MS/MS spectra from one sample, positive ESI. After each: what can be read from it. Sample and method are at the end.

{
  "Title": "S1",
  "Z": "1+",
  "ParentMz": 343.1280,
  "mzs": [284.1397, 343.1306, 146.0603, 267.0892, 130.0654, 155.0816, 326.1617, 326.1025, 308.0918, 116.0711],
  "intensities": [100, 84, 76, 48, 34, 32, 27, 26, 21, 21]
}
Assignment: Likely calcium adduct ion: CaC12H26NO6Na+. RT = 140 s

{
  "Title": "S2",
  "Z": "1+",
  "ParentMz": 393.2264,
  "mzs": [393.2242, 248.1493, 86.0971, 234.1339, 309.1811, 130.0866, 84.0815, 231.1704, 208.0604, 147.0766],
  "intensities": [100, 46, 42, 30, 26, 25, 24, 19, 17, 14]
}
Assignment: Low-mass fragments fit 147.0766 C5H11N2O3+, 130.0866 C6H12NO2+, 86.0971 C5H12N+, 84.0815 C5H10N+. Possible markers: 86.0971 (leucine or isoleucine immonium), 84.0815 (lysine or pipecolate immonium). Ranked ion formulas (unconfirmed): C18H29N6O4+, score 0.15. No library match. RT = 142 s

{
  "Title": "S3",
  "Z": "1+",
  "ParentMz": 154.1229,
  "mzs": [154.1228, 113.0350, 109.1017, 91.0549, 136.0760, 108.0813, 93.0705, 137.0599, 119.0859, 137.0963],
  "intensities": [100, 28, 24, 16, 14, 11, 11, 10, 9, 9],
  "ann": ["C9H16NO+ precursor", "", "C8H13+ loss of CH3NO", "C7H7+ loss of C2H9NO", "", "C7H10N+ loss of C2H6O", "C7H9+ loss of C2H7NO", "", "C9H11+ loss of H2O + NH3", "C9H13O+ loss of NH3"]
}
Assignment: Ion formula C9H16NO+; adduct and structure open. RT = 148 s.
Chance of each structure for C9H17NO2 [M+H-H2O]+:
gabapentin, NCC1(CC(=O)O)CCCCC1 (0.18)
2-aminonon-5-enoic acid, CCCC=CCCC(N)C(=O)O (0.03)
not listed (0.79)

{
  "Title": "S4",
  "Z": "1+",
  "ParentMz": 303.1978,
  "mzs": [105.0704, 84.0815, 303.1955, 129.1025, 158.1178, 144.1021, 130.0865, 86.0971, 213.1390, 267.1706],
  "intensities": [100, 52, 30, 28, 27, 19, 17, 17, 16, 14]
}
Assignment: Low-mass fragments fit 105.0704 C8H9+, 86.0971 C5H12N+, 84.0815 C5H10N+. Possible markers: 86.0971 (leucine or isoleucine immonium), 84.0815 (lysine or pipecolate immonium). No confident formula. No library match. RT = 149 s

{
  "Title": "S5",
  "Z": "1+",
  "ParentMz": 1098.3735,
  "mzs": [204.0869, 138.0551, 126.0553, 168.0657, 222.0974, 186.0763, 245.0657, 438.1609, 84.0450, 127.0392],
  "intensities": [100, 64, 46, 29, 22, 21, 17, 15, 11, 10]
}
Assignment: Low-mass fragments fit 127.0392 C6H7O3+, 126.0553 C6H8NO2+, 84.0450 C4H6NO+. No confident formula. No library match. RT = 145 s

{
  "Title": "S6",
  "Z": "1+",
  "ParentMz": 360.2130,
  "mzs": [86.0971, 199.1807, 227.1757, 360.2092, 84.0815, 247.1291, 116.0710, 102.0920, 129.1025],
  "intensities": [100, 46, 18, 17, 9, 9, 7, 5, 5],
  "ann": ["C5H12N+", "C11H23N2O+", "C12H23N2O2+", "", "C5H10N+", "C10H19N2O5+", "C5H10NO2+", "C5H12NO+", "C6H13N2O+"]
}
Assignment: Likely formula C16H29N3O6 ([M+H]+, ion C16H30N3O6+). RT = 159 s.
Chance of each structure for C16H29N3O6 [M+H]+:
Ile-Ile-Asp, CCC(C)C(N)C(=O)NC(C(=O)NC(CC(=O)O)C(=O)O)C(C)CC (0.11)
Ile-Leu-Asp, CCC(C)C(N)C(=O)NC(CC(C)C)C(=O)NC(CC(=O)O)C(=O)O (0.09)
Leu-Ile-Asp, CCC(C)C(NC(=O)C(N)CC(C)C)C(=O)NC(CC(=O)O)C(=O)O (0.08)
Leu-Leu-Asp, CC(C)CC(N)C(=O)NC(CC(C)C)C(=O)NC(CC(=O)O)C(=O)O (0.06)
not listed (0.66)

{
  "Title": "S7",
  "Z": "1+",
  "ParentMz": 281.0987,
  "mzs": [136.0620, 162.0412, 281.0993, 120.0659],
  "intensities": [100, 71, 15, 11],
  "ann": ["C5H6N5+", "C6H4N5O+", "C10H13N6O4+ precursor", "C4H10NO3+"]
}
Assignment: Tentatively 3-hydroxy-2-(7H-purin-6-ylcarbamoylamino)butanoic acid, CC(O)C(NC(=O)Nc1ncnc2nc[nH]c12)C(=O)O (C10H12N6O4, [M+H]+). RT = 144 s.
Chance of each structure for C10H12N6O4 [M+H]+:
3-hydroxy-2-(7H-purin-6-ylcarbamoylamino)butanoic acid, CC(O)C(NC(=O)Nc1ncnc2nc[nH]c12)C(=O)O (0.66)
not listed (0.34)

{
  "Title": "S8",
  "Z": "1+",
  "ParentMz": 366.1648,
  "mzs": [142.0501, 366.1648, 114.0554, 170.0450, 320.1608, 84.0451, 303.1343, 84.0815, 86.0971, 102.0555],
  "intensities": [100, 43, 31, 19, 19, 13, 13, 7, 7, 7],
  "ann": ["C6H8NO3+", "C15H25N3NaO6+ precursor", "C5H8NO2+", "C7H8NO4+", "", "C4H6NO+", "", "C5H10N+", "C5H12N+", "C4H8NO2+"]
}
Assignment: Likely formula C15H25N3O6 ([M+Na]+, ion C15H25N3NaO6+). This ion alone may not settle the call. RT = 156 s

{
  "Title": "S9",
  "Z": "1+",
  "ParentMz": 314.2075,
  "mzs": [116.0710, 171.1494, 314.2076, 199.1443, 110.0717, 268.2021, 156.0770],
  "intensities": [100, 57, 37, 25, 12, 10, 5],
  "ann": ["C5H10NO2+", "C9H19N2O+", "C15H28N3O4+ precursor", "C10H19N2O2+", "C5H8N3+", "C14H26N3O2+ loss of CH2O2", "C6H10N3O2+"]
}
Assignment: Tentatively Val-Val-Pro, CC(C)C(N)C(=O)NC(C(=O)N1CCCC1C(=O)O)C(C)C or a related isomer (C15H27N3O4, [M+H]+). RT = 139 s.
Chance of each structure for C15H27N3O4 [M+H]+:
Val-Val-Pro, CC(C)C(N)C(=O)NC(C(=O)N1CCCC1C(=O)O)C(C)C (0.68)
not listed (0.32)

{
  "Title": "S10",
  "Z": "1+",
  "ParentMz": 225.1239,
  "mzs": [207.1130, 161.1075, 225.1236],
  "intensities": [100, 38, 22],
  "ann": ["C11H15N2O2+ loss of H2O", "C10H13N2+ loss of CH2O2 + H2O", "C11H17N2O3+ precursor"]
}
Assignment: Likely formula C11H16N2O3 ([M+H]+, ion C11H17N2O3+). This scan alone may not settle the call. RT = 138 s

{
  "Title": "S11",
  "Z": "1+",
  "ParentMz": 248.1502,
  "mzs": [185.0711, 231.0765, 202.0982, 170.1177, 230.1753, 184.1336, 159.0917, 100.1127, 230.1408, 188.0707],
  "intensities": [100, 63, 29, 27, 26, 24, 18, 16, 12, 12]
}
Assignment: Tentative composition C11H22NO5+. This scan alone may not settle the call. RT = 148 s

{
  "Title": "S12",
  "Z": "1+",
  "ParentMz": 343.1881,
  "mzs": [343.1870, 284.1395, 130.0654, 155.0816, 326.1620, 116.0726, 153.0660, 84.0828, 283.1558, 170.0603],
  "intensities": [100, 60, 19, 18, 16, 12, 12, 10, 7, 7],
  "ann": ["C17H23N6O2+ precursor", "C16H18N3O2+ loss of CH5N3", "C9H8N+", "C7H11N2O2+", "C17H20N5O2+ loss of NH3", "", "C7H9N2O2+", "", "C16H19N4O+ loss of CH4N2O", "C11H8NO+"]
}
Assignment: Tentative composition C17H23N6O2+. RT = 142 s.
Chance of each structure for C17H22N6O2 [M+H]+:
NC(N)=NCCCC1NC(=O)C(Cc2c[nH]c3ccccc23)NC1=O (0.18)
not listed (0.82)

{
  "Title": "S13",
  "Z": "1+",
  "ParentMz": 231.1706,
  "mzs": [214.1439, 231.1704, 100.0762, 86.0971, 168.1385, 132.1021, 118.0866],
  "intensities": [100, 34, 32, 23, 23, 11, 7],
  "ann": ["C11H20NO3+ loss of NH3", "C11H23N2O3+ precursor", "C5H10NO+", "C5H12N+", "C10H18NO+ loss of CH5NO2", "C6H14NO2+ loss of C5H9NO", "C5H12NO2+"]
}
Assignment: Tentatively 2-(5-aminopentanoylamino)-4-methylpentanoic acid, CC(C)CC(NC(=O)CCCCN)C(=O)O or a related isomer (C11H22N2O3, [M+H]+). RT = 158 s.
Chance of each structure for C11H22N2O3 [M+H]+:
2-(5-aminopentanoylamino)-4-methylpentanoic acid, CC(C)CC(NC(=O)CCCCN)C(=O)O (0.64)
not listed (0.36)

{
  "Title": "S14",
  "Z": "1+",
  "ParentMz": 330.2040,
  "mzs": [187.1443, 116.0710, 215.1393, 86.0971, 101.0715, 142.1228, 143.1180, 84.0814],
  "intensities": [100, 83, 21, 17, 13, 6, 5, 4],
  "ann": ["C9H19N2O2+", "C5H10NO2+", "C10H19N2O3+", "C5H12N+", "C4H9N2O+", "C8H16NO+", "C7H15N2O+", "C5H10N+"]
}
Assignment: Likely formula C15H27N3O5 ([M+H]+, ion C15H28N3O5+). Likely class: Carboxylic acids and derivatives. RT = 155 s.
Chance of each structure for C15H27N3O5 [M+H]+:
Thr-Ile-Pro, CCC(C)C(NC(=O)C(N)C(C)O)C(=O)N1CCCC1C(=O)O (0.17)
Thr-Leu-Pro, CC(C)CC(NC(=O)C(N)C(C)O)C(=O)N1CCCC1C(=O)O (0.09)
not listed (0.74)

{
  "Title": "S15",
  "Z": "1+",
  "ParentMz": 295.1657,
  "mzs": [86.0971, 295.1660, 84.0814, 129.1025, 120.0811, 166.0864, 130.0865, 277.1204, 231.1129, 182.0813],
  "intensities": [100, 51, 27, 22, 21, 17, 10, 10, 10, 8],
  "ann": ["C5H12N+", "C15H23N2O4+ precursor", "C5H10N+", "C6H13N2O+", "C8H10N+", "C9H12NO2+", "C6H12NO2+", "", "C13H15N2O2+ loss of C2H8O2", "C9H12NO3+"]
}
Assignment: Tentatively H-Leu-Tyr-OH, CC(C)CC(N)C(=O)NC(Cc1ccc(O)cc1)C(=O)O or a related isomer (C15H22N2O4, [M+H]+). RT = 142 s.
Chance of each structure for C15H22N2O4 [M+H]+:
H-Leu-Tyr-OH, CC(C)CC(N)C(=O)NC(Cc1ccc(O)cc1)C(=O)O (0.53)
Ile-Tyr, CCC(C)C(N)C(=O)NC(Cc1ccc(O)cc1)C(=O)O (0.11)
not listed (0.36)

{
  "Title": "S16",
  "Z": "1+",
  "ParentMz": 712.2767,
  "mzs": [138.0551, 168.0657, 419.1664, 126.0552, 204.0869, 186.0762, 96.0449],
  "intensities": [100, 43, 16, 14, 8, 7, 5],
  "ann": ["C7H8NO2+", "C8H10NO3+", "C17H27N2O10+", "C6H8NO2+", "C8H14NO5+", "C8H12NO4+", "C5H6NO+"]
}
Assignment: Likely formula C28H45N3O18 ([M+H]+, ion C28H46N3O18+). RT = 158 s

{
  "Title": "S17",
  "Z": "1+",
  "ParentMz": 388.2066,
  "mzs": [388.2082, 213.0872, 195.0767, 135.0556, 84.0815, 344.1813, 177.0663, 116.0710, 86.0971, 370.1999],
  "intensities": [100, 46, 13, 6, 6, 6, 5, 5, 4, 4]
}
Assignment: Low-mass fragments fit 116.0710 C5H10NO2+, 86.0971 C5H12N+, 84.0815 C5H10N+. Ranked ion formulas (unconfirmed): C17H30N3O7+, score 0.31. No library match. RT = 152 s

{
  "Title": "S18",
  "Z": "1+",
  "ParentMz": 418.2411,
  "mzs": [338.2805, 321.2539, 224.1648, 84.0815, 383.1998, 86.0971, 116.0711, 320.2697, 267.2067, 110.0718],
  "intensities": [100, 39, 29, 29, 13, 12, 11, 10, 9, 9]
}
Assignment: Low-mass fragments fit 116.0711 C5H10NO2+, 86.0971 C5H12N+, 84.0815 C5H10N+. Possible markers: 84.0815 (lysine or pipecolate immonium). No confident formula. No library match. RT = 151 s

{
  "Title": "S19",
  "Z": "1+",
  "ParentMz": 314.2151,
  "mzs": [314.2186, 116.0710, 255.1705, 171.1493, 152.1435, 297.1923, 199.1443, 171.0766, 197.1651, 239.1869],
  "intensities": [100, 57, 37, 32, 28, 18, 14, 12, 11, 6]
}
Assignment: Low-mass fragments fit 152.1435 C10H18N+, 116.0710 C5H10NO2+. No confident formula. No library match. RT = 147 s

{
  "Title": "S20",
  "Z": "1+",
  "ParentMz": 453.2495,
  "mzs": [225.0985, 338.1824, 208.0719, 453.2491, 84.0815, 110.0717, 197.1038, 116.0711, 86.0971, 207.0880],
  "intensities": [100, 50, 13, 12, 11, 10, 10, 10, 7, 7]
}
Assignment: Low-mass fragments fit 116.0711 C5H10NO2+, 86.0971 C5H12N+, 84.0815 C5H10N+. No confident formula. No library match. RT = 143 s

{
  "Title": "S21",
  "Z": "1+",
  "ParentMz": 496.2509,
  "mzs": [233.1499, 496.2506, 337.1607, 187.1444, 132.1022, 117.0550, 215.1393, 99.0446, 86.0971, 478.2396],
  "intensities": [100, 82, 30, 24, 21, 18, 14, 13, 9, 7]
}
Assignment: Ranked ion formulas (unconfirmed): C20H38N3O11+, score 0.75. The first would be C20H37N3O11 as [M+H]+. Under C20H38N3O11+: peaks explained: 478.2396 C20H36N3O10+, 337.1607 C13H25N2O8+, 233.1499 C10H21N2O4+, 215.1393 C10H19N2O3+, 187.1444 C9H19N2O2+, 132.1022 C6H14NO2+, 117.0550 C5H9O3+, 99.0446 C5H7O2+, 86.0971 C5H12N+. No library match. RT = 153 s

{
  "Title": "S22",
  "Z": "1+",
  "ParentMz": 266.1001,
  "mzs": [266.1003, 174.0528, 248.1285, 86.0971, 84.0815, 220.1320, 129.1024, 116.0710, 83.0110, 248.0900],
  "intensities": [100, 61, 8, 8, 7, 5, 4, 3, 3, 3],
  "ann": ["C11H17NNaO5+ precursor", "C8H9NNaO2+ loss of C3H8O3", "", "C5H12N+", "C5H10N+", "", "", "C5H10NO2+", "C2H4NaO2+", "C11H15NNaO4+ loss of H2O"]
}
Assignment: Tentative composition C11H17NNaO5+. RT = 146 s

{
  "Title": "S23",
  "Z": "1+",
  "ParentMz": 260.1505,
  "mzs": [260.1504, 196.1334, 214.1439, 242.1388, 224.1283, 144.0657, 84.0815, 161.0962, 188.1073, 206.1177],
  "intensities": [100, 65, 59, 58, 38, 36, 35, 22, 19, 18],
  "ann": ["C12H22NO5+ precursor", "C11H18NO2+ loss of CH2O2 + H2O", "C11H20NO3+ loss of CH2O2", "C12H20NO4+ loss of H2O", "C12H18NO3+ loss of 2 H2O", "C6H10NO3+", "C5H10N+", "C11H13O+ loss of CH9NO4", "C12H14NO+ loss of H8O4", "C12H16NO2+ loss of 3 H2O"]
}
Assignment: Tentative composition C12H22NO5+. RT = 153 s

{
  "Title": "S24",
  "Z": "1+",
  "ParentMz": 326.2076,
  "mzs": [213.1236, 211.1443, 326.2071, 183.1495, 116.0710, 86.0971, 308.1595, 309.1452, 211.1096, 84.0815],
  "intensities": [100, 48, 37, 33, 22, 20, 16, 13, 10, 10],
  "ann": ["C10H17N2O3+", "C11H19N2O2+", "C16H28N3O4+ precursor", "C10H19N2O+", "C5H10NO2+", "C5H12N+", "", "", "", "C5H10N+"]
}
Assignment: Tentatively Ile-Pro-Pro, CCC(C)C(N)C(=O)N1CCCC1C(=O)N1CCCC1C(=O)O or a related isomer (C16H27N3O4, [M+H]+). RT = 152 s.
Chance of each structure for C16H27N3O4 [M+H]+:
Ile-Pro-Pro, CCC(C)C(N)C(=O)N1CCCC1C(=O)N1CCCC1C(=O)O (0.24)
Leu-Pro-Pro, CC(C)CC(N)C(=O)N1CCCC1C(=O)N1CCCC1C(=O)O (0.22)
not listed (0.54)

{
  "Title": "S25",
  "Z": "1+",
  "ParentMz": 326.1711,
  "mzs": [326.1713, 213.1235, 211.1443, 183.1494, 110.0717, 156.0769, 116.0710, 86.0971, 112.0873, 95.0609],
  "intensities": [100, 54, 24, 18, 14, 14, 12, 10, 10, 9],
  "ann": ["C15H24N3O5+ precursor", "C10H17N2O3+", "C11H19N2O2+", "C10H19N2O+", "C5H8N3+", "C6H10N3O2+", "C5H10NO2+", "C5H12N+", "C5H10N3+", "C5H7N2+"]
}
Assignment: Tentatively O=C(O)C1CCCN1C(=O)C1CCCN1C(=O)C1CC(O)CN1 or a related isomer (C15H23N3O5, [M+H]+). RT = 149 s.
Chance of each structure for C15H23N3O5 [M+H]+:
O=C(O)C1CCCN1C(=O)C1CCCN1C(=O)C1CC(O)CN1 (0.55)
not listed (0.45)

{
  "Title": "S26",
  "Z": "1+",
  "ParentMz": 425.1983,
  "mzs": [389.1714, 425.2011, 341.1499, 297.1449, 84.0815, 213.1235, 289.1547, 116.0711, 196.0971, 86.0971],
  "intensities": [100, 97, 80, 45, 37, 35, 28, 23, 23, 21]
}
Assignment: Low-mass fragments fit 116.0711 C5H10NO2+, 86.0971 C5H12N+, 84.0815 C5H10N+. Possible markers: 86.0971 (leucine or isoleucine immonium), 84.0815 (lysine or pipecolate immonium). No confident formula. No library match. RT = 153 s

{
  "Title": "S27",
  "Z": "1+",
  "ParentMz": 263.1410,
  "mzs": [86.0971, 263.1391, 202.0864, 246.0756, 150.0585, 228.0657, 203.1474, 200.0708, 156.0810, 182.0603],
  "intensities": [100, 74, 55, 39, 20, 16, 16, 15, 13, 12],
  "ann": ["C5H12N+", "C14H19N2O3+ precursor", "C12H12NO2+ loss of C2H7NO", "", "", "", "", "C12H10NO2+ loss of C2H9NO", "C11H10N+", "C12H8NO+ loss of C2H11NO2"]
}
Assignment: Likely formula C14H18N2O3 ([M+H]+, ion C14H19N2O3+). RT = 148 s

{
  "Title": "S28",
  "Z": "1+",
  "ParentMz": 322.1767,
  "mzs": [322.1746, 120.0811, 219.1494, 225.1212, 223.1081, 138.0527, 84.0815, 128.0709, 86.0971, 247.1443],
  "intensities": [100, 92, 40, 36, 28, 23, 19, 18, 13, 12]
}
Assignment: Losses from the precursor: C2H5NO2 to 247.1443. Low-mass fragments fit 128.0709 C6H10NO2+, 120.0811 C8H10N+, 86.0971 C5H12N+, 84.0815 C5H10N+. Possible markers: 120.0811 (phenylalanine immonium), 84.0815 (lysine or pipecolate immonium). No confident formula. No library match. RT = 157 s

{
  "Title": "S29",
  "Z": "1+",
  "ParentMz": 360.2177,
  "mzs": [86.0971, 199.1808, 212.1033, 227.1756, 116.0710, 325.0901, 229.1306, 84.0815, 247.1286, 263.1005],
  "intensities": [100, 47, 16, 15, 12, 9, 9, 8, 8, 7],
  "ann": ["C5H12N+", "", "", "", "C5H10NO2+", "", "", "C5H10N+", "", ""]
}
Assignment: Tentative composition C21H30NO4+. The call may need more than this one scan. RT = 145 s

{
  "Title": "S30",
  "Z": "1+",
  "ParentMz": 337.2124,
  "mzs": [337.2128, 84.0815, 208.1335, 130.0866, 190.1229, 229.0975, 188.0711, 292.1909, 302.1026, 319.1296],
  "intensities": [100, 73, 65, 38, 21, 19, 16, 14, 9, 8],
  "ann": ["C18H29N2O4+ precursor", "C5H10N+", "C12H18NO2+", "C6H12NO2+", "C12H16NO+", "", "", "C17H26NO3+ loss of CH3NO", "", ""]
}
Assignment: Tentative composition C18H29N2O4+. RT = 152 s

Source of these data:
Organism: Mus musculus
MS platform: Q Exactive
Study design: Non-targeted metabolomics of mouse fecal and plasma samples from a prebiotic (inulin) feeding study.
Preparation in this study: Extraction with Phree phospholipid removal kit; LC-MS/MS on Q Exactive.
This injection: treatment: inulin prebiotic; extract: Phree phospholipid removal kit; material: feces
Study: Plasma and Fecal Samples
Repository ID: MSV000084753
